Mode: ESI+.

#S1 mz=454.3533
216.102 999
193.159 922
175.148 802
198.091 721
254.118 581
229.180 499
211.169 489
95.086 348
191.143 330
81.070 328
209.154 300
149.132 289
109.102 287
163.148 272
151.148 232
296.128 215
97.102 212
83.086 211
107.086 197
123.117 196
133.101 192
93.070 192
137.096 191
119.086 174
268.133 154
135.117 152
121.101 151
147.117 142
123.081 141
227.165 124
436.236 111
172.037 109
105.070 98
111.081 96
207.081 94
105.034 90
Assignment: Ion formula probably C26H48NO5+. Eluted at 7.1 min.
Fragment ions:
- m/z 229.180 C13H25O3+
- m/z 227.165 C13H23O3+
- m/z 216.102 C13H14NO2+
- m/z 211.169 C13H23O2+
- m/z 209.154 C13H21O2+
- m/z 198.091 C13H12NO+
- m/z 193.159 C13H21O+
- m/z 191.143 C13H19O+
- m/z 175.148 C13H19+
- m/z 172.037 C7H8O5+•
- m/z 163.148 C12H19+
- m/z 151.148 C11H19+
- m/z 149.132 C11H17+
- m/z 147.117 C11H15+
- m/z 137.096 C9H13O+
- m/z 135.117 C10H15+
- m/z 133.101 C10H13+
- m/z 123.117 C9H15+
- m/z 123.081 C8H11O+
- m/z 121.101 C9H13+
- m/z 119.086 C9H11+
- m/z 111.081 C7H11O+
- m/z 109.102 C8H13+
- m/z 107.086 C8H11+
- m/z 105.070 C8H9+
- m/z 105.034 C7H5O+
- m/z 97.102 C7H13+
- m/z 95.086 C7H11+
- m/z 93.070 C7H9+
- m/z 83.086 C6H11+
- m/z 81.070 C6H9+

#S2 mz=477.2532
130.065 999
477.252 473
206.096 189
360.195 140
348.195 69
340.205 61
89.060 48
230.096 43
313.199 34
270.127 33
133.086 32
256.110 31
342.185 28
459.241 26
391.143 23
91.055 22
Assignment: By mass alone: 130.065 C9H8N+. Ranked ion formulas (unconfirmed): C24H37N4O4S+ (94% of fragment height). Eluted at 7.2 min.

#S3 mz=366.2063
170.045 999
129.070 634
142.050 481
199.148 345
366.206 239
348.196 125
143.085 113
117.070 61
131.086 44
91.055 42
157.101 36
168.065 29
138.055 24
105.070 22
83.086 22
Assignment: Losses from the precursor: H2O to 348.196. By mass alone: 143.085 C11H11+, 142.050 C6H8NO3+, 129.070 C10H9+, 117.070 C9H9+. Eluted at 7.3 min.

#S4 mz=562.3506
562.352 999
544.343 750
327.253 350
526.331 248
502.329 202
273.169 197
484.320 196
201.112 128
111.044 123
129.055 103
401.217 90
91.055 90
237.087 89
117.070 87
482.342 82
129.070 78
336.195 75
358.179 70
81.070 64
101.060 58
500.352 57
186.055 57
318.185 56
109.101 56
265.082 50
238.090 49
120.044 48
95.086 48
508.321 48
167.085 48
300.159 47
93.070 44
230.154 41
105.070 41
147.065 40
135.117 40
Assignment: Losses from the precursor: 2 H2O to 526.331, C2H4O2 to 502.329. By mass alone: 135.117 C10H15+, 129.070 C10H9+, 129.055 C6H9O3+, 117.070 C9H9+, 111.044 C6H7O2+, 109.101 C8H13+, 105.070 C8H9+, 101.060 C5H9O2+, 95.086 C7H11+, 93.070 C7H9+, 91.055 C7H7+, 81.070 C6H9+. Eluted at 7.1 min.

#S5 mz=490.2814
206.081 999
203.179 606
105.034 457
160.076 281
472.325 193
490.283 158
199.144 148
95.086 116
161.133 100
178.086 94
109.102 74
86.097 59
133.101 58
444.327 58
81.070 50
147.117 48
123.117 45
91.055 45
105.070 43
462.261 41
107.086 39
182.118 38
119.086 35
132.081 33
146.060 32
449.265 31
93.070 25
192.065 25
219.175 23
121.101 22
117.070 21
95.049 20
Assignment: Ion formula probably C27H40NO7+. This scan alone may not settle the call. Eluted at 7.1 min.
Chance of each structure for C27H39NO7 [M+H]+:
- Neoantimycin A, CCCCCCC1C(=O)OC(C)C(NC(=O)c2ccccc2)C(=O)OC(C)C1OC(=O)C(C)CC, p=0.17
- CCCCCCC1C(=O)OC(C)C(NC(=O)c2ccccc2)C(=O)OCC(C)C1OC(=O)C(C)C, p=0.10
- other, p=0.73
Fragment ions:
- m/z 490.283 C27H40NO7+ precursor
- m/z 206.081 C11H12NO3+
- m/z 203.179 C15H23+
- m/z 178.086 C10H12NO2+
- m/z 161.133 C12H17+
- m/z 160.076 C10H10NO+
- m/z 147.117 C11H15+
- m/z 133.101 C10H13+
- m/z 123.117 C9H15+
- m/z 109.102 C8H13+
- m/z 105.070 C8H9+
- m/z 105.034 C7H5O+
- m/z 95.086 C7H11+
- m/z 91.055 C7H7+
- m/z 86.097 C5H12N+
- m/z 81.070 C6H9+

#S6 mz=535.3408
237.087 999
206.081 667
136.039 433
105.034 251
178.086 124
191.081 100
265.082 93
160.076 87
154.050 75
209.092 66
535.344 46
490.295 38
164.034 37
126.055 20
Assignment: C29H47N2O7+; most likely C29H46N2O7 as [M+H]+. No structure assigned. Eluted at 7.1 min.
Fragment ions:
- m/z 535.344 C29H47N2O7+ precursor
- m/z 265.082 C12H13N2O5+
- m/z 237.087 C11H13N2O4+
- m/z 209.092 C10H13N2O3+
- m/z 206.081 C11H12NO3+
- m/z 191.081 C10H11N2O2+
- m/z 178.086 C10H12NO2+
- m/z 160.076 C10H10NO+
- m/z 154.050 C7H8NO3+
- m/z 136.039 C7H6NO2+
- m/z 105.034 C7H5O+

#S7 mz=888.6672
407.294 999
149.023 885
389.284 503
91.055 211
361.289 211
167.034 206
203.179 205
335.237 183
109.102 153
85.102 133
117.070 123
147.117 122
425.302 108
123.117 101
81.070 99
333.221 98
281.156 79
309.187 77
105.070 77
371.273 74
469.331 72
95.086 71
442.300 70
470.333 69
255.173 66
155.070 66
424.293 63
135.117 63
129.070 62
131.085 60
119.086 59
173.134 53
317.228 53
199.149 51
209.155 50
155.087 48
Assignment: By mass alone: 155.070 C8H11O3+, 147.117 C11H15+, 135.117 C10H15+, 131.085 C10H11+, 129.070 C10H9+, 123.117 C9H15+, 119.086 C9H11+, 117.070 C9H9+, 109.102 C8H13+, 105.070 C8H9+, 95.086 C7H11+, 91.055 C7H7+, 85.102 C6H13+, 81.070 C6H9+. Eluted at 7.4 min.

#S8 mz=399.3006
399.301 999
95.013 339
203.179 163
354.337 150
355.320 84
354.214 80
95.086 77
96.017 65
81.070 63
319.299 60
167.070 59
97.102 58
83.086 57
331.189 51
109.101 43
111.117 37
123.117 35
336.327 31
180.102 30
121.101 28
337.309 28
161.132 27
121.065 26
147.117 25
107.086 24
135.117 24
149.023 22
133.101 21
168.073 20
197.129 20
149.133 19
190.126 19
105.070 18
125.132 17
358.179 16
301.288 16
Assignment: Ion formula probably C25H39N2O2+. Eluted at 7.2 min.
Chance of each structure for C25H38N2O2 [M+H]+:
- CC1(O)CCC2(C)C(CCC3C2CCC2(C)C(C(=O)Cn4cccn4)CCC32)C1, p=0.07
- Cc1cnn(CC(=O)C2CCC3C4CCC5CC(C)(O)CCC5C4CCC23C)c1, p=0.06
- C=C(Cn1cccn1)C1CCOC2C3CCC4CC(C)(O)CCC4C3CCC12C, p=0.04
- C=C(Cn1cccn1)C1OCCC2C3CCC4CC(C)(O)CCC4C3CCC12C, p=0.03
- other, p=0.80
Fragment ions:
- m/z 399.301 C25H39N2O2+ precursor
- m/z 203.179 C15H23+
- m/z 197.129 C10H17N2O2+
- m/z 180.102 C10H14NO2+
- m/z 161.132 C12H17+
- m/z 149.133 C11H17+
- m/z 147.117 C11H15+
- m/z 135.117 C10H15+
- m/z 133.101 C10H13+
- m/z 125.132 C9H17+
- m/z 123.117 C9H15+
- m/z 121.101 C9H13+
- m/z 121.065 C8H9O+
- m/z 111.117 C8H15+
- m/z 109.101 C8H13+
- m/z 107.086 C8H11+
- m/z 105.070 C8H9+
- m/z 97.102 C7H13+
- m/z 95.086 C7H11+
- m/z 95.013 C5H3O2+
- m/z 83.086 C6H11+
- m/z 81.070 C6H9+

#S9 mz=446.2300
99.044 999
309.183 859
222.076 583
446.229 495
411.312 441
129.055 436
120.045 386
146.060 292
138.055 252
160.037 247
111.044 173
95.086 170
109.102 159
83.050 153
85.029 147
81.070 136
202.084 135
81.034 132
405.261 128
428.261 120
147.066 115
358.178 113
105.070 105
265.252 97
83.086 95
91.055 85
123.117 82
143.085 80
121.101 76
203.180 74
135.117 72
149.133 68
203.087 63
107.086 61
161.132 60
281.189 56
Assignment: Ranked ion formulas (unconfirmed): C21H37NO7P+ (87% of fragment height). If right, neutral C21H36NO7P, [M+H]+. Under C21H37NO7P+: main product ions: 358.178 C17H29NO5P+, 309.183 C14H30O5P+, 281.189 C13H30O4P+, 265.252 C18H33O+, 222.076 C11H12NO4+, 203.180 C15H23+, 202.084 C5H17NO5P+, 161.132 C12H17+, 160.037 C2H11NO5P+, 149.133 C11H17+, 146.060 C9H8NO+, 143.085 C11H11+, 138.055 C7H8NO2+, 135.117 C10H15+, 129.055 C6H9O3+, 123.117 C9H15+, 121.101 C9H13+, 120.045 C7H6NO+, 111.044 C6H7O2+, 109.102 C8H13+, 107.086 C8H11+, 105.070 C8H9+, 99.044 C5H7O2+, 95.086 C7H11+, 91.055 C7H7+, 85.029 C4H5O2+, 83.086 C6H11+, 83.050 C5H7O+, 81.070 C6H9+, 81.034 C5H5O+. Eluted at 7.1 min.

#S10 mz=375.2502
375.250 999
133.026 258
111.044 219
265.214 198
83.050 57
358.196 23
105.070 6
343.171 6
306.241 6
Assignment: C21H36NaO4+; most likely C21H36O4 as [M+Na]+. No structure assigned. Eluted at 7.3 min.
Chance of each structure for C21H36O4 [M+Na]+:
- CCCCCCCCCCCCCCC(=O)OCc1ccc(CO)o1 (in silico), p=0.16
- other, p=0.84
Fragment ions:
- m/z 375.250 C21H36NaO4+ precursor
- m/z 265.214 C15H30NaO2+
- m/z 133.026 C6H6NaO2+
- m/z 111.044 C6H7O2+
- m/z 83.050 C5H7O+

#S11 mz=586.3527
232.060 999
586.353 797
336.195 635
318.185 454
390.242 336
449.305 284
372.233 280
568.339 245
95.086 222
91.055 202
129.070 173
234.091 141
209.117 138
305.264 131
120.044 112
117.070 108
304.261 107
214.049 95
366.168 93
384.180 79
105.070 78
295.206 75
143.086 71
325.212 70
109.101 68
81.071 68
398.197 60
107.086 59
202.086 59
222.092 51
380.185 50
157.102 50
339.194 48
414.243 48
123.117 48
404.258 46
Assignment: By mass alone: 143.086 C11H11+, 129.070 C10H9+, 117.070 C9H9+, 109.101 C8H13+, 107.086 C8H11+, 105.070 C8H9+, 95.086 C7H11+, 91.055 C7H7+, 81.071 C6H9+. Eluted at 7.2 min.

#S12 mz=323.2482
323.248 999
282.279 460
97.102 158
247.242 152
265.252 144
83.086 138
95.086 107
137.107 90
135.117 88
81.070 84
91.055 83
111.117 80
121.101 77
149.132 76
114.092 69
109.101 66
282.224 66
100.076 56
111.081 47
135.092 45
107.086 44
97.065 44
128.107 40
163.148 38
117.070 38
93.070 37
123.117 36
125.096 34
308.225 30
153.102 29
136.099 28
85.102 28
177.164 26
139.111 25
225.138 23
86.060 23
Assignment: By mass alone: 163.148 C12H19+, 149.132 C11H17+, 137.107 C8H13N2+, 135.117 C10H15+, 135.092 C8H11N2+, 123.117 C9H15+, 121.101 C9H13+, 117.070 C9H9+, 114.092 C6H12NO+, 111.117 C8H15+, 111.081 C7H11O+, 109.101 C8H13+, 107.086 C8H11+, 100.076 C5H10NO+, 97.102 C7H13+, 97.065 C6H9O+, 95.086 C7H11+, 93.070 C7H9+, 91.055 C7H7+, 85.102 C6H13+, 83.086 C6H11+, 81.070 C6H9+. Eluted at 7.2 min.

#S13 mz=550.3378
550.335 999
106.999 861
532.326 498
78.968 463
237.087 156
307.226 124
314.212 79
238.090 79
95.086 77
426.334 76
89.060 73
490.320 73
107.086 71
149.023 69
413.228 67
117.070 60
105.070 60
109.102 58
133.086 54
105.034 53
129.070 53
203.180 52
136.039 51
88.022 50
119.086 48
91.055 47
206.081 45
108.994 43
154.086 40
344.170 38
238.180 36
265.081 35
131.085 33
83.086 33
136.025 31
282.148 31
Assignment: By mass alone: 133.086 C6H13O3+, 129.070 C10H9+, 119.086 C9H11+, 117.070 C9H9+, 109.102 C8H13+, 107.086 C8H11+, 105.070 C8H9+, 95.086 C7H11+, 91.055 C7H7+, 89.060 C4H9O2+. Eluted at 7.3 min.

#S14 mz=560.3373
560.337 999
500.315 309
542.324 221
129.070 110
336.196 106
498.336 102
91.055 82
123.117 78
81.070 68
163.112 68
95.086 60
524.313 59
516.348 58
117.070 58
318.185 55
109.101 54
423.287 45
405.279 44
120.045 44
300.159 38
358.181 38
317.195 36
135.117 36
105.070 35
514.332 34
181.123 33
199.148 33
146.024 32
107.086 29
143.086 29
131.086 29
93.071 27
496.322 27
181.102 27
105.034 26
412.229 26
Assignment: Losses from the precursor: CO2 to 516.348, CH2O2 to 514.332, C2H4O2 to 500.315. By mass alone: 163.112 C11H15O+, 143.086 C11H11+, 135.117 C10H15+, 131.086 C10H11+, 129.070 C10H9+, 123.117 C9H15+, 117.070 C9H9+, 109.101 C8H13+, 107.086 C8H11+, 105.070 C8H9+, 95.086 C7H11+, 91.055 C7H7+, 81.070 C6H9+. Eluted at 7.1 min.

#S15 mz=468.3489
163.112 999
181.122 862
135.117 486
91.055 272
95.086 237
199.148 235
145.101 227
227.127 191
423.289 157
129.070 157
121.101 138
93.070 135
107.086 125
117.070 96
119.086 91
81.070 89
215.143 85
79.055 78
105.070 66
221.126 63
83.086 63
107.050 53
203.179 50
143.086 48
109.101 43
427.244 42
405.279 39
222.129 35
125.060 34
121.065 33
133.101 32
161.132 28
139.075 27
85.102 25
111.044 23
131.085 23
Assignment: By mass alone: 163.112 C11H15O+, 145.101 C11H13+, 135.117 C10H15+, 129.070 C10H9+, 121.101 C9H13+, 119.086 C9H11+, 117.070 C9H9+, 107.086 C8H11+, 107.050 C7H7O+, 105.070 C8H9+, 95.086 C7H11+, 93.070 C7H9+, 91.055 C7H7+, 83.086 C6H11+, 81.070 C6H9+, 79.055 C6H7+. Ranked ion formulas (unconfirmed): C30H46NO3+ (92% of fragment height); C27H50NO3S+ (88% of fragment height). Eluted at 7.2 min.

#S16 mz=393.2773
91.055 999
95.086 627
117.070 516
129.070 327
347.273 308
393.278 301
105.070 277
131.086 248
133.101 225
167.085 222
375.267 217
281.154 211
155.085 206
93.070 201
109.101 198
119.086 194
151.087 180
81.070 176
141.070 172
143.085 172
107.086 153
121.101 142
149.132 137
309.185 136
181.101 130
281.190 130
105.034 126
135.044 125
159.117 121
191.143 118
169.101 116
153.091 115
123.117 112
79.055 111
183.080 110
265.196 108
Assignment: Losses from the precursor: H2O to 375.267, CH2O2 to 347.273. Ranked ion formulas (unconfirmed): C27H37O2+ (91% of fragment height). Under C27H37O2+: fragment formulas: 347.273 C26H35+, 309.185 C21H25O2+, 281.190 C20H25O+, 281.154 C19H21O2+, 265.196 C20H25+, 191.143 C13H19O+, 183.080 C13H11O+, 181.101 C14H13+, 169.101 C13H13+, 167.085 C13H11+, 159.117 C12H15+, 155.085 C12H11+, 153.091 C9H13O2+, 149.132 C11H17+, 143.085 C11H11+, 141.070 C11H9+, 135.044 C8H7O2+, 133.101 C10H13+, 131.086 C10H11+, 129.070 C10H9+, 123.117 C9H15+, 121.101 C9H13+, 119.086 C9H11+, 117.070 C9H9+, 109.101 C8H13+, 107.086 C8H11+, 105.070 C8H9+, 105.034 C7H5O+, 95.086 C7H11+, 93.070 C7H9+, 91.055 C7H7+, 81.070 C6H9+, 79.055 C6H7+. Eluted at 7.3 min.

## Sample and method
Organisms in the study include: Streptomyces, Micromonospora, Actinomadura, Verrucosispora
Instrument: Q Exactive
Study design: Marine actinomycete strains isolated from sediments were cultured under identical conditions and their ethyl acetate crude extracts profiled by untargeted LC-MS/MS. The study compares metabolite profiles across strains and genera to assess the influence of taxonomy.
Method: Q Exactive, C18, positive mode
Medium: medium A1
Extract: ethyl acetate
Strain: PTE-036
Time: 7 days
Material: bacterial culture crude extract
Dataset: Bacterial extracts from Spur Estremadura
Keywords: Spur Estremadura, Bacteria, Marine bacteria
